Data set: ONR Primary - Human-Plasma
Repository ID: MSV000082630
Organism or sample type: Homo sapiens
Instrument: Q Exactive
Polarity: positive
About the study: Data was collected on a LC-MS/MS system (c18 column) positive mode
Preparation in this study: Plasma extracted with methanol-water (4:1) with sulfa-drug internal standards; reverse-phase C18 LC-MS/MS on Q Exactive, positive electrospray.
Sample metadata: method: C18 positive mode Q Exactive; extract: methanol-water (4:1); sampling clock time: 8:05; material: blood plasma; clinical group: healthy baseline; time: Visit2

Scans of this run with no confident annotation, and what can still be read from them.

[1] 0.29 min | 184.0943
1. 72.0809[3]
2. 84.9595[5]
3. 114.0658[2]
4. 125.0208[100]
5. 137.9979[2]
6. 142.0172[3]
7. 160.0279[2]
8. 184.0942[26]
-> Tentatively Carnitine, C[N+](C)(C)CC(O)CC(=O)O (C7H15NO3, [M+Na]+).
Peak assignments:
  184.0942 = C7H15NNaO3+ precursor
  125.0208 = C4H6NaO3+ (C3H9N lost)
Structure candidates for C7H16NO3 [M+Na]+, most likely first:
  Carnitine, C[N+](C)(C)CC(O)CC(=O)O 63%
  something else 37%

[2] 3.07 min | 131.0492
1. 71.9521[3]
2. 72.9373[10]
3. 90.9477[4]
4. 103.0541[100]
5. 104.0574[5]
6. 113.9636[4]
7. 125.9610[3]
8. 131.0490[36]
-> Ion formula C9H7O+; adduct and structure open. This scan alone may not settle the call.
Peak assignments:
  131.0490 = C9H7O+ precursor
  103.0541 = C8H7+ (CO lost)
Structure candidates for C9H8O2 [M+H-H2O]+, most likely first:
  Cinnamic acid, O=C(O)C=Cc1ccccc1 13%
  something else 87%

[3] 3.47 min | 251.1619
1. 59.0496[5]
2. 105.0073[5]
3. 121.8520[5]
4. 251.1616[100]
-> Tentative composition C13H24NaO3+.

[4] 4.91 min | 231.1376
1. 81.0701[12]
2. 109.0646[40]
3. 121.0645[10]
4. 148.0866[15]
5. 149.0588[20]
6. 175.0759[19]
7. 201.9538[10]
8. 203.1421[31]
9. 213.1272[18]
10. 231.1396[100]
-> Precursor loses H2O to 213.1272, CO to 203.1421, C4H8 to 175.0759. Fragments with one fitting formula: 121.0645 C8H9O+, 109.0646 C7H9O+, 81.0701 C6H9+. No confident formula. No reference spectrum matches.
